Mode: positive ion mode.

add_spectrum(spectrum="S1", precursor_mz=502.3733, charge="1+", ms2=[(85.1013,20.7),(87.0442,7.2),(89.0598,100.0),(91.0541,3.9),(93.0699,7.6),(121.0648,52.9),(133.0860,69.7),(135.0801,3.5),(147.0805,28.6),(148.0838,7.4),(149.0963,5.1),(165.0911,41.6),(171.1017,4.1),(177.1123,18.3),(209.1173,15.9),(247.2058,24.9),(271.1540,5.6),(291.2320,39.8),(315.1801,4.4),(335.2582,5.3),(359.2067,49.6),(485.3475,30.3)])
Tentatively CCCCCCCCCc1ccc(OCCOCCOCCOCCOCCOCCO)cc1 or a related isomer (C27H48O7, [M+NH4]+). Class: Benzene and substituted derivatives. RT 5.4 min.
Fragment ions: 85.1013 C6H13+; 87.0442 C4H7O2+; 93.0699 C7H9+; 121.0648 C8H9O+; 147.0805 C10H11O+; 149.0963 C10H13O+; 165.0911 C10H13O2+; 171.1017 C9H15O3+; 209.1173 C12H17O3+; 247.2058 C17H27O+; 271.1540 C14H23O5+; 315.1801 C16H27O6+; 359.2067 C18H31O7+; 485.3475 C27H49O7+ (NH3 lost)
Candidates for C27H48O7 [M+NH4]+, with the chance of each: CCCCCCC(C)(C)c1ccc(OCCOCCOCCOCCOCCOCCO)cc1, p=0.21; CCCCCCCCCc1ccc(OCCOCCOCCOCCOCCOCCO)cc1, p=0.14; something else, p=0.65

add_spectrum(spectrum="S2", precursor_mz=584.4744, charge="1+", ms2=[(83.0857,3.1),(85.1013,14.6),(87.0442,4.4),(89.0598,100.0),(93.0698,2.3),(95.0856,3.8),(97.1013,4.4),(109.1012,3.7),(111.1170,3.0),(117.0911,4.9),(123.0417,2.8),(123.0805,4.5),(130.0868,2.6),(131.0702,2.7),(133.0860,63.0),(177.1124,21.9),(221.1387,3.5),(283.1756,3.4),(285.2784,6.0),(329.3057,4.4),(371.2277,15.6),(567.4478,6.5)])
Tentatively CCCCCCCCCCCCCCOCCOCCOCCOCCOCCOCCOCCOCCO or a related isomer (C30H62O9, [M+NH4]+). Class: Organooxygen compounds. RT 5.7 min.
Fragment ions: 85.1013 C6H13+; 87.0442 C4H7O2+; 89.0598 C4H9O2+; 97.1013 C7H13+; 117.0911 C6H13O2+; 123.0805 C8H11O+; 133.0860 C6H13O3+; 177.1124 C8H17O4+; 285.2784 C18H37O2+; 371.2277 C16H35O9+; 567.4478 C30H63O9+ (NH3 lost)
Candidates for C30H62O9 [M+NH4]+, with the chance of each: CCCCCCCCCCCCCCOCCOCCOCCOCCOCCOCCOCCOCCO, p=0.64; something else, p=0.36

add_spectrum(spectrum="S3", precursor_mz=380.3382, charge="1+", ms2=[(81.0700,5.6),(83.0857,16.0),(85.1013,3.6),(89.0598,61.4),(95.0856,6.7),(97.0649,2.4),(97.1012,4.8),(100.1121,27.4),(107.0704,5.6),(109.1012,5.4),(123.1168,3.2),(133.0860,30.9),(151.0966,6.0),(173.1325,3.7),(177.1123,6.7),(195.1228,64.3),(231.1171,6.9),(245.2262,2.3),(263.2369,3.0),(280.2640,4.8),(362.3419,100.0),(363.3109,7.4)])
Ion formula C20H46NO5+; adduct and structure open. Class: Organooxygen compounds. This scan alone may not settle the call. RT 5.5 min.
Fragment ions: 81.0700 C6H9+; 83.0857 C6H11+; 95.0856 C7H11+; 97.1012 C7H13+; 107.0704 C4H11O3+; 109.1012 C8H13+; 151.0966 C6H15O4+; 195.1228 C8H19O5+; 280.2640 C18H34NO+; 363.3109 C20H43O5+ (NH3 lost)

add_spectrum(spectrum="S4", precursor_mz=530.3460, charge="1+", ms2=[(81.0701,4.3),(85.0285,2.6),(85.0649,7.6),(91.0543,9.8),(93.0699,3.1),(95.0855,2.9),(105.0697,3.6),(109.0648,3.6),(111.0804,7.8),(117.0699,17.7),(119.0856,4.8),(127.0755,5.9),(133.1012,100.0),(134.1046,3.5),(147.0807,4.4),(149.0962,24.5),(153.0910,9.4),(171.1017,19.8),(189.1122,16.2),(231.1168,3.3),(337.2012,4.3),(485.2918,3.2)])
C31H48NO6+; most likely C31H44O6 as [M+NH4]+. No structure assigned. Class: Benzene and substituted derivatives. RT 5.5 min.
Fragment ions: 81.0701 C6H9+; 85.0649 C5H9O+; 91.0543 C7H7+; 111.0804 C7H11O+; 117.0699 C9H9+; 119.0856 C9H11+; 127.0755 C7H11O2+; 133.1012 C10H13+; 147.0807 C10H11O+; 149.0962 C10H13O+; 153.0910 C9H13O2+; 171.1017 C9H15O3+; 189.1122 C9H17O4+; 337.2012 C19H29O5+

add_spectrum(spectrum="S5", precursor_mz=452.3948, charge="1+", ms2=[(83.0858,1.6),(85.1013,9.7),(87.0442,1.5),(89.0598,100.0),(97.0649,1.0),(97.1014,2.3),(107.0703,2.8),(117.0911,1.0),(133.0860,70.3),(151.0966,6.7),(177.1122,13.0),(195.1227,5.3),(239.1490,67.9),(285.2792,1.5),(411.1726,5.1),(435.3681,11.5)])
[M+NH4]+ of C24H50O6; probably CCCCCCCCCCCCCCOCCOCCOCCOCCOCCO or a near isomer. Class: Organooxygen compounds. RT 5.7 min.
Fragment ions: 85.1013 C6H13+; 151.0966 C6H15O4+; 195.1227 C8H19O5+; 239.1490 C10H23O6+; 435.3681 C24H51O6+ (NH3 lost)
Candidates for C24H50O6 [M+NH4]+, with the chance of each: CCCCCCCCCCCCCCOCCOCCOCCOCCOCCO, p=0.75; something else, p=0.25

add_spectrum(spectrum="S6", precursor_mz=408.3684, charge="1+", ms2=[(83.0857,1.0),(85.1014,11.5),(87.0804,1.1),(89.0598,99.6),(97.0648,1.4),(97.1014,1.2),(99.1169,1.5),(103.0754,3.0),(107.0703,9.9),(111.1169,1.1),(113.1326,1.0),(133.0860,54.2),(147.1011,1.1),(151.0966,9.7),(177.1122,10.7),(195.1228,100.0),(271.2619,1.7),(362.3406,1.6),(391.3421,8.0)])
Tentatively 2-[2-[2-(2-tetradecoxyethoxy)ethoxy]ethoxy]ethanol, CCCCCCCCCCCCCCOCCOCCOCCOCCO or a related isomer (C22H46O5, [M+NH4]+). Class: Organooxygen compounds. RT 5.7 min.
Fragment ions: 85.1014 C6H13+; 107.0703 C4H11O3+; 151.0966 C6H15O4+; 195.1228 C8H19O5+; 391.3421 C22H47O5+ (NH3 lost)
Candidates for C22H46O5 [M+NH4]+, with the chance of each: 2-[2-[2-(2-tetradecoxyethoxy)ethoxy]ethoxy]ethanol, CCCCCCCCCCCCCCOCCOCCOCCOCCO, p=0.64; something else, p=0.36

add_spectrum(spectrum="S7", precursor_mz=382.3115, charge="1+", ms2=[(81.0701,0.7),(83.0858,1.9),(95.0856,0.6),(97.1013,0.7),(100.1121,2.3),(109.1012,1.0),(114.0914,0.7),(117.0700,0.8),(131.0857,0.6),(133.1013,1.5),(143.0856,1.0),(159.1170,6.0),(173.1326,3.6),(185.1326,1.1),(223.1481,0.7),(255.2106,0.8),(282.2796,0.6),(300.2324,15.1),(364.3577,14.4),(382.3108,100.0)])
Tentatively CC(C)c1ccc2c(c1)CCC1C(C)(C(=O)NC3CCCCC3)CCCC21C or a related isomer (C26H39NO, [M+H]+). Class: Prenol lipids. RT 5.7 min.
Fragment ions: 81.0701 C6H9+; 83.0858 C6H11+; 97.1013 C7H13+; 100.1121 C6H14N+; 109.1012 C8H13+; 114.0914 C6H12NO+; 117.0700 C9H9+; 133.1013 C10H13+; 143.0856 C11H11+; 159.1170 C12H15+; 173.1326 C13H17+; 185.1326 C14H17+; 223.1481 C17H19+; 255.2106 C19H27+; 282.2796 C18H36NO+; 300.2324 C20H30NO+ (C6H10 lost); 382.3108 precursor
Candidates for C26H39NO [M+H]+, with the chance of each: CC(C)c1ccc2c(c1)CCC1C(C)(C(=O)NC3CCCCC3)CCCC21C, p=0.37; C=C1CC23CCC4C(C)(C(=O)NC5CCCCC5)CCCC4(C)C2=CCC1C3, p=0.12; something else, p=0.51

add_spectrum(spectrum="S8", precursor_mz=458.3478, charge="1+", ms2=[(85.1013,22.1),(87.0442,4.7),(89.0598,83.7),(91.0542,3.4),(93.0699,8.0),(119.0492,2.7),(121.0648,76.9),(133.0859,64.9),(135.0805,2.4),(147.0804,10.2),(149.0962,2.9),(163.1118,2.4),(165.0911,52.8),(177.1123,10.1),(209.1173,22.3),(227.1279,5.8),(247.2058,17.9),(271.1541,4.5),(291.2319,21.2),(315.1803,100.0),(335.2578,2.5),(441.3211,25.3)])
Tentatively CCCCCCCCCc1ccc(OCCOCCOCCOCCOCCO)cc1 or a related isomer (C25H44O6, [M+NH4]+). Class: Benzene and substituted derivatives. RT 5.4 min.
Fragment ions: 85.1013 C6H13+; 87.0442 C4H7O2+; 93.0699 C7H9+; 121.0648 C8H9O+; 147.0804 C10H11O+; 165.0911 C10H13O2+; 209.1173 C12H17O3+; 227.1279 C12H19O4+; 247.2058 C17H27O+; 271.1541 C14H23O5+; 315.1803 C16H27O6+; 441.3211 C25H45O6+ (NH3 lost)
Candidates for C25H44O6 [M+NH4]+, with the chance of each: CCCCCCC(C)(C)c1ccc(OCCOCCOCCOCCOCCO)cc1, p=0.28; CCCCCCCCCc1ccc(OCCOCCOCCOCCOCCO)cc1, p=0.14; something else, p=0.58

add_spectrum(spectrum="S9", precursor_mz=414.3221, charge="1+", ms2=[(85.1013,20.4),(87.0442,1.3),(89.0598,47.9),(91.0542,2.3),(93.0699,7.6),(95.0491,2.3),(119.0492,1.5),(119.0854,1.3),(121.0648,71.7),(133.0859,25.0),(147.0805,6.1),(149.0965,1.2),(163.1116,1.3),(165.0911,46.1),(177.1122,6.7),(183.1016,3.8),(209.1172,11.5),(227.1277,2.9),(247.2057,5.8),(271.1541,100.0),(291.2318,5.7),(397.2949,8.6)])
C23H44NO5+; most likely C23H40O5 as [M+NH4]+. No structure assigned. RT 5.4 min.
Fragment ions: 85.1013 C6H13+; 93.0699 C7H9+; 121.0648 C8H9O+; 147.0805 C10H11O+; 165.0911 C10H13O2+; 209.1172 C12H17O3+; 271.1541 C14H23O5+; 397.2949 C23H41O5+ (NH3 lost)
Candidates for C23H40O5 [M+NH4]+, with the chance of each: CCCCCCC(C)(C)c1ccc(OCCOCCOCCOCCO)cc1, p=0.30; something else, p=0.70

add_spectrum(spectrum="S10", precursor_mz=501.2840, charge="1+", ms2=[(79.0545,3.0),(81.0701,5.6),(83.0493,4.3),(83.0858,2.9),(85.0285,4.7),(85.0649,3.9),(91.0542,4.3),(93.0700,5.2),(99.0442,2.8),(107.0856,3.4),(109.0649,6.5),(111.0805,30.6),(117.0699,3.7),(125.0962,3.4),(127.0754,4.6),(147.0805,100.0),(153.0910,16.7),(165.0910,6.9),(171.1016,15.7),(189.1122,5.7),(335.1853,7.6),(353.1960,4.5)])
Tentatively CCCc1ccc(C2OC(C(O)CO)C3OC(c4ccc(CCOC)cc4)OC(CCC)C3O2)cc1 or a related isomer (C29H40O7, [M+H]+). RT 5.5 min.
Fragment ions: 81.0701 C6H9+; 83.0493 C5H7O+; 85.0285 C4H5O2+; 91.0542 C7H7+; 93.0700 C7H9+; 109.0649 C7H9O+; 111.0805 C7H11O+; 127.0754 C7H11O2+; 147.0805 C10H11O+; 153.0910 C9H13O2+; 165.0910 C10H13O2+; 171.1016 C9H15O3+; 189.1122 C9H17O4+; 335.1853 C19H27O5+; 353.1960 C19H29O6+
Candidates for C29H40O7 [M+H]+, with the chance of each: CCCc1ccc(C2OC(C(O)CO)C3OC(c4ccc(CCCO)cc4)OC(CCC)C3O2)cc1 (in silico), p=0.09; CCCc1ccc(C2OC(C(O)CO)C3OC(c4ccc(CCOC)cc4)OC(CCC)C3O2)cc1, p=0.03; something else, p=0.88

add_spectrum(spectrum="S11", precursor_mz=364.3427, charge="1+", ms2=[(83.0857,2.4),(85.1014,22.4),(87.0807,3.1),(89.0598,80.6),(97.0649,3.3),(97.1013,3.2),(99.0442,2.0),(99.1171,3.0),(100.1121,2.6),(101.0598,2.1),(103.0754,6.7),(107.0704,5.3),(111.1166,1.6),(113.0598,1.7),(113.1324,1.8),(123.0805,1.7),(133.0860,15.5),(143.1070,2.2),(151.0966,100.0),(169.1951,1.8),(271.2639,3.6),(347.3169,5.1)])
Tentatively 2-[2-(2-tetradecoxyethoxy)ethoxy]ethanol, CCCCCCCCCCCCCCOCCOCCOCCO or a related isomer (C20H42O4, [M+NH4]+). Class: Organooxygen compounds. RT 5.7 min.
Fragment ions: 85.1014 C6H13+; 103.0754 C5H11O2+; 107.0704 C4H11O3+; 151.0966 C6H15O4+; 347.3169 C20H43O4+ (NH3 lost)
Candidates for C20H42O4 [M+NH4]+, with the chance of each: 2-[2-(2-tetradecoxyethoxy)ethoxy]ethanol, CCCCCCCCCCCCCCOCCOCCOCCO, p=0.60; something else, p=0.40

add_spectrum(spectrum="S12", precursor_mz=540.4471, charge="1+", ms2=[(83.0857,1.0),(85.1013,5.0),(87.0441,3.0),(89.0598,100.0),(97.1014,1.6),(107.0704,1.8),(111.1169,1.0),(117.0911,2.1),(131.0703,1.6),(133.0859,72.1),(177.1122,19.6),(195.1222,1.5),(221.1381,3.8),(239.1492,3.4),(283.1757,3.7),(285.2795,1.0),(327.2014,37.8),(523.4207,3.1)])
Tentatively CCCCCCCCCCCCCCOCCOCCOCCOCCOCCOCCOCCO or a related isomer (C28H58O8, [M+NH4]+). RT 5.7 min.
Fragment ions: 85.1013 C6H13+; 327.2014 C14H31O8+
Candidates for C28H58O8 [M+NH4]+, with the chance of each: CCCCCCCCCCCCCCOCCOCCOCCOCCOCCOCCOCCO, p=0.61; something else, p=0.39

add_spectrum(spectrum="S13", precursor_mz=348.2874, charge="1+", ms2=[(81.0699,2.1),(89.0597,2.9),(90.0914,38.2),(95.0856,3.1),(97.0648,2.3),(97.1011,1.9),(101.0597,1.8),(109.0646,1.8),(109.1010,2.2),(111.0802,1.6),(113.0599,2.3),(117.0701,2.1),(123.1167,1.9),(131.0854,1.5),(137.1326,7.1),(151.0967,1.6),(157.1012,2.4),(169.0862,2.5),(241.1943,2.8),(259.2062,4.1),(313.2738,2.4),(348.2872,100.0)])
C20H39NNaO2+; most likely C20H39NO2 as [M+Na]+. No structure assigned. Another ion of the same compound would help confirm this. RT 5.7 min.
Fragment ions: 81.0699 C6H9+; 90.0914 C4H12NO+; 95.0856 C7H11+; 97.0648 C6H9O+; 97.1011 C7H13+; 101.0597 C5H9O2+; 109.0646 C7H9O+; 109.1010 C8H13+; 111.0802 C7H11O+; 113.0599 C6H9O2+; 117.0701 C9H9+; 123.1167 C9H15+; 137.1326 C10H17+; 348.2872 precursor

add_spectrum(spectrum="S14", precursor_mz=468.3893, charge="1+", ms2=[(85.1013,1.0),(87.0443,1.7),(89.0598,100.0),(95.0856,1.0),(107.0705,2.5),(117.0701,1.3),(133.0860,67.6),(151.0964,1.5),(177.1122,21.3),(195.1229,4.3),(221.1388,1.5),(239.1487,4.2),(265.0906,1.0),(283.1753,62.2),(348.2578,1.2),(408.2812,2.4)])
C24H54NO7+; most likely C24H50O7 as [M+NH4]+. No structure assigned. Class: Organooxygen compounds. RT 5.5 min.
Fragment ions: 195.1229 C8H19O5+; 239.1487 C10H23O6+; 283.1753 C12H27O7+
Candidates for C24H50O7 [M+NH4]+, with the chance of each: Hexaethylene glycol monododecyl ether, CCCCCCCCCCCCOCCOCCOCCOCCOCCOCCO, p=0.14; CCCCCCCCCCC(C)OCCOCCOCCOCCOCCOCCO (in silico), p=0.10; CC(C)CC(C)CC(CC(C)C)OCCOCCOCCOCCOCCOCCO, p=0.05; something else, p=0.71

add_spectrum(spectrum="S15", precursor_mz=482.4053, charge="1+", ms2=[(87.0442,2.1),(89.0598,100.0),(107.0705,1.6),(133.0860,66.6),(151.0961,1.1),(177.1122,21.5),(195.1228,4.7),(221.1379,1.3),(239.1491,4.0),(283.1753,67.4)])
C25H56NO7+; most likely C25H52O7 as [M+NH4]+. No structure assigned. Class: Organooxygen compounds. RT 5.6 min.
Fragment ions: 195.1228 C8H19O5+; 283.1753 C12H27O7+
Candidates for C25H52O7 [M+NH4]+, with the chance of each: CCCCCCCCCCCCCOCCOCCOCCOCCOCCOCCO, p=0.27; CCCCCCCCCCCC(C)OCCOCCOCCOCCOCCOCCO (in silico), p=0.08; something else, p=0.65

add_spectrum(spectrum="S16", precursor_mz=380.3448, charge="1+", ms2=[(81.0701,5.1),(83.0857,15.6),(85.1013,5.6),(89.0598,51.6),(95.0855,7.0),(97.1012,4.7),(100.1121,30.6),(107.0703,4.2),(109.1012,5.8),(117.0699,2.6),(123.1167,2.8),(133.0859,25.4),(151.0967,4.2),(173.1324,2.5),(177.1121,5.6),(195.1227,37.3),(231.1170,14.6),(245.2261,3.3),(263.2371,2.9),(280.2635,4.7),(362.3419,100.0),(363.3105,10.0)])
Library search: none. No formula scored well. By mass alone: 109.1012 C8H13+, 100.1121 C6H14N+, 95.0855 C7H11+, 89.0598 C4H9O2+, 85.1013 C6H13+, 83.0857 C6H11+, 81.0701 C6H9+. RT 5.5 min.

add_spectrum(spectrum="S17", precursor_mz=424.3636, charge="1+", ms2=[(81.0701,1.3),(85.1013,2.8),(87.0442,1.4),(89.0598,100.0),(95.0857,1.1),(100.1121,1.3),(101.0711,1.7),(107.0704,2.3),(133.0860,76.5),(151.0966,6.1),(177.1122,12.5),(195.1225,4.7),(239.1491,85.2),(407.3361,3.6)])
[M+NH4]+ of C22H46O6; probably Laureth-5, CCCCCCCCCCCCOCCOCCOCCOCCOCCO or a near isomer. RT 5.5 min.
Fragment ions: 151.0966 C6H15O4+; 195.1225 C8H19O5+; 239.1491 C10H23O6+
Candidates for C22H46O6 [M+NH4]+, with the chance of each: Laureth-5, CCCCCCCCCCCCOCCOCCOCCOCCOCCO, p=0.49; CCCCCCCCCCC(C)OCCOCCOCCOCCOCCO, p=0.17; CCCCCCCCCC(CC)OCCOCCOCCOCCOCCO, p=0.09; CCCCCCCC(CCCC)OCCOCCOCCOCCOCCO, p=0.04; something else, p=0.21

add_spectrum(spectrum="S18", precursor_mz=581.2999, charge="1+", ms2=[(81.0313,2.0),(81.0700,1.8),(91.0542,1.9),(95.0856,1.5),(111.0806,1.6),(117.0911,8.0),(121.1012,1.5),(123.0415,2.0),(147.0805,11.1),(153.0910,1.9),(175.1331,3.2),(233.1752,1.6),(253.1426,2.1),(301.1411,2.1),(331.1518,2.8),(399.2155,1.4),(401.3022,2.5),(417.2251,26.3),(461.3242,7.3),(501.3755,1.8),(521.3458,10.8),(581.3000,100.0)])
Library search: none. No formula scored well. By mass alone: 121.1012 C9H13+, 95.0856 C7H11+, 91.0542 C7H7+, 81.0700 C6H9+. RT 5.6 min.

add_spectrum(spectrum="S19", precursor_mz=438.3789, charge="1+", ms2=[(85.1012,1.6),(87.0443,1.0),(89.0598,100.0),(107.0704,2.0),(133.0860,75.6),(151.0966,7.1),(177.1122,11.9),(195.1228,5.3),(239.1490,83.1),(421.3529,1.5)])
C23H52NO6+; most likely C23H48O6 as [M+NH4]+. No structure assigned. Class: Organooxygen compounds. RT 5.6 min.
Fragment ions: 151.0966 C6H15O4+; 195.1228 C8H19O5+; 239.1490 C10H23O6+
Candidates for C23H48O6 [M+NH4]+, with the chance of each: 2-[2-[2-[2-(2-tridecoxyethoxy)ethoxy]ethoxy]ethoxy]ethanol, CCCCCCCCCCCCCOCCOCCOCCOCCOCCO, p=0.20; CCCCCCCCCCCC(C)OCCOCCOCCOCCOCCO (in silico), p=0.11; something else, p=0.69

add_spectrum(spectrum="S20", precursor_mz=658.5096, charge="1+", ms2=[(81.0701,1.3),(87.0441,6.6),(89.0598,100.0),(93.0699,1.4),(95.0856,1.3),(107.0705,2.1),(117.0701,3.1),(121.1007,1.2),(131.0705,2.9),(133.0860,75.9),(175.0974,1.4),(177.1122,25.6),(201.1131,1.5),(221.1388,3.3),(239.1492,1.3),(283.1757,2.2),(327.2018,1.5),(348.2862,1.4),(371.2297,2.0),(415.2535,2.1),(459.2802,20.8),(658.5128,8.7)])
C33H72NO11+; most likely C33H68O11 as [M+NH4]+. No structure assigned. Class: Organooxygen compounds. RT 5.5 min.
Fragment ions: 87.0441 C4H7O2+; 89.0598 C4H9O2+; 133.0860 C6H13O3+; 177.1122 C8H17O4+; 459.2802 C20H43O11+; 658.5128 precursor
Candidates for C33H68O11 [M+NH4]+, with the chance of each: C13-Alcohol-10-ethoxylate, CCCCCCCCCCCCCOCCOCCOCCOCCOCCOCCOCCOCCOCCOCCO, p=0.23; CCCCCCCCCCCC(C)OCCOCCOCCOCCOCCOCCOCCOCCOCCOCCO, p=0.20; CC(C)CCCCCCCCCCOCCOCCOCCOCCOCCOCCOCCOCCOCCOCCO, p=0.05; something else, p=0.52

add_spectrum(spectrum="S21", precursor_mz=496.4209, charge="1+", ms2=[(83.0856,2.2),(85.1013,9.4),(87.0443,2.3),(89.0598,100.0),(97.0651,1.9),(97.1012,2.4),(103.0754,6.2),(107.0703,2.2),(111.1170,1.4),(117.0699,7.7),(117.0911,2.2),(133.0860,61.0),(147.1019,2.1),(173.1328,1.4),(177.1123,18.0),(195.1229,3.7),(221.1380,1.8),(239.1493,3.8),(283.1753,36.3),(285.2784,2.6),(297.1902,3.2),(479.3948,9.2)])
C26H58NO7+; most likely C26H54O7 as [M+NH4]+. No structure assigned. Class: Organooxygen compounds. RT 5.7 min.
Fragment ions: 85.1013 C6H13+; 103.0754 C5H11O2+; 117.0699 C9H9+; 283.1753 C12H27O7+; 479.3948 C26H55O7+ (NH3 lost)
Candidates for C26H54O7 [M+NH4]+, with the chance of each: 3,6,9,12,15,18-Hexaoxadotriacontan-1-ol, CCCCCCCCCCCCCCOCCOCCOCCOCCOCCOCCO, p=0.30; CCCCCCCCCCCCC(C)OCCOCCOCCOCCOCCOCCO (in silico), p=0.07; something else, p=0.63

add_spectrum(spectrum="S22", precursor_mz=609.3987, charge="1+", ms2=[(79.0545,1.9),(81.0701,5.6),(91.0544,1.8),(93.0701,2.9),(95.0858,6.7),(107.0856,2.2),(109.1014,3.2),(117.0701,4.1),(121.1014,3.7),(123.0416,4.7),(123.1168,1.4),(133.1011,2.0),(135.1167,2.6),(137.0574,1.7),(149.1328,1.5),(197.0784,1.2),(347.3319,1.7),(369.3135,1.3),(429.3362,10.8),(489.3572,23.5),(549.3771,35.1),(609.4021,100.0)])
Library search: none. Formula candidates: C34H57O9+ 0.25. Neutral losses: C2H4O2 to 549.3771, C6H12O6 to 429.3362. By mass alone: 121.1014 C9H13+, 117.0701 C9H9+, 109.1014 C8H13+, 107.0856 C8H11+, 95.0858 C7H11+, 93.0701 C7H9+, 91.0544 C7H7+, 81.0701 C6H9+, 79.0545 C6H7+. RT 5.7 min.

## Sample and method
Source: Marinobacter
Instrument: Q Exactive
Preparation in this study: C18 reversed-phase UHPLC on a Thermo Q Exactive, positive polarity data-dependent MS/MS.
Study: Bacterial inhibitory zone exp 20190118
